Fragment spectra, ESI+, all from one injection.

{"id": "S1", "selectedIonMz": 419.3151, "z": "1+", "ions": [[57.0697, 486, "C4H9+"], [58.0730, 72], [71.0848, 999, "C5H11+"], [72.0866, 102], [74.0951, 24], [83.0830, 59], [85.1006, 400, "C6H13+"], [108.0411, 22], [121.0284, 85, "C7H5O2+"], [149.0205, 528], [238.0731, 21], [238.9007, 109], [239.0727, 26], [241.9283, 62], [331.1695, 35], [354.8192, 59], [358.8341, 21], [374.3050, 38]]}
Best ion formula, uncertain: C26H43O4+. This spectrum alone may not be enough to confirm it.

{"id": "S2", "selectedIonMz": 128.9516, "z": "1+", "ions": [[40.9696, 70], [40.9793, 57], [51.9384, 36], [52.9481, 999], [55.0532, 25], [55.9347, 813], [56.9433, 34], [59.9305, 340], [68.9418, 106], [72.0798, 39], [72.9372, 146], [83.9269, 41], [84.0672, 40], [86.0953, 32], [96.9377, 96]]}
Reads as inorganic or metal-containing ion.

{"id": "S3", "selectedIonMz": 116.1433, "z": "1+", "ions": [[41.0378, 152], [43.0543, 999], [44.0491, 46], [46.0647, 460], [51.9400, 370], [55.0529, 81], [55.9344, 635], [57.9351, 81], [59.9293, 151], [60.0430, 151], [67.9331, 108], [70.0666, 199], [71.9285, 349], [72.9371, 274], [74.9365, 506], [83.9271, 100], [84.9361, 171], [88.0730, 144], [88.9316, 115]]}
Likely formula C7H17N ([M+H]+, ion C7H18N+). Much of the strong signal is not assigned to this ion.

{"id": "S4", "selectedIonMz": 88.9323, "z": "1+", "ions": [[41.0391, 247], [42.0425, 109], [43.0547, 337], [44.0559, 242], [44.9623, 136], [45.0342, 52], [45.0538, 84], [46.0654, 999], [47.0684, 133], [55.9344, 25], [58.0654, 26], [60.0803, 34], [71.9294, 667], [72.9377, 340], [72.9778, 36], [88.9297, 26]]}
Likely iron adduct ion: FeHO2+.

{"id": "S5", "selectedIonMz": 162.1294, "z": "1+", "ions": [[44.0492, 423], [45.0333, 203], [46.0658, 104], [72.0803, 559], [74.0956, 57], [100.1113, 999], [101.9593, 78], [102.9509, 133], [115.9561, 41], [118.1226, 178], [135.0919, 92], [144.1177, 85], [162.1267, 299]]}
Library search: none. Formula: undetermined. By mass alone: 100.1113 C6H14N+, 74.0956 C4H12N+, 72.0803 C4H10N+, 44.0492 C2H6N+.

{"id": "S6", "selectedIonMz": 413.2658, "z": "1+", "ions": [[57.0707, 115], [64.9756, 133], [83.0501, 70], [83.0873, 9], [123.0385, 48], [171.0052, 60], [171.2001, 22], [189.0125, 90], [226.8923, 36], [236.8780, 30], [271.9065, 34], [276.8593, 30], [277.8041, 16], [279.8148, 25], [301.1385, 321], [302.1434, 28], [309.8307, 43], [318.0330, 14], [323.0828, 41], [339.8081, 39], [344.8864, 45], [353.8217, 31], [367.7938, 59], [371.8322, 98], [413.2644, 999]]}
Tentatively Diisooctyl phthalate, CC(C)CCCCCOC(=O)c1ccccc1C(=O)OCCCCCC(C)C or a related isomer (C24H38O4, [M+Na]+).

{"id": "S7", "selectedIonMz": 102.1278, "z": "1+", "ions": [[41.0384, 80, "C3H5+ (C3H11N lost)"], [43.0539, 25], [44.0492, 21], [46.0288, 108], [46.0649, 470, "C2H8N+ (C4H8 lost)"], [57.0694, 49, "C4H9+ (C2H7N lost)"], [57.9331, 22], [58.0649, 999, "C3H8N+ (C3H8 lost)"], [72.0805, 174, "C4H10N+ (C2H6 lost)"], [73.9394, 34], [74.0595, 25], [74.0959, 590, "C4H12N+ (C2H4 lost)"], [102.1266, 456, "C6H16N+ precursor"]]}
Likely Triethylamine, CCN(CC)CC (C6H15N, [M+H]+). Likely class: Organonitrogen compounds.
Chance of each structure for C6H15N [M+H]+: Triethylamine, CCN(CC)CC (80%); something else (20%)

{"id": "S8", "selectedIonMz": 419.3151, "z": "1+", "ions": [[43.0543, 368, "C3H7+"], [46.0653, 124], [57.0698, 196, "C4H9+"], [71.0857, 999, "C5H11+"], [85.1004, 297, "C6H13+"], [149.0042, 184], [149.0224, 990, "C8H5O3+"], [150.0265, 61], [202.1100, 26], [214.9178, 94], [220.9289, 81], [283.8541, 35], [311.8381, 44], [324.7982, 34], [325.7838, 39], [325.8350, 49], [344.9828, 68], [355.0682, 96], [355.1228, 57], [368.7605, 28], [401.8670, 38]]}
Best ion formula, uncertain: C26H43O4+. This spectrum alone may not be enough to confirm it.

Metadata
Source: Homo sapiens
Instrument: 6545 Q-TOF LC/MS
Study: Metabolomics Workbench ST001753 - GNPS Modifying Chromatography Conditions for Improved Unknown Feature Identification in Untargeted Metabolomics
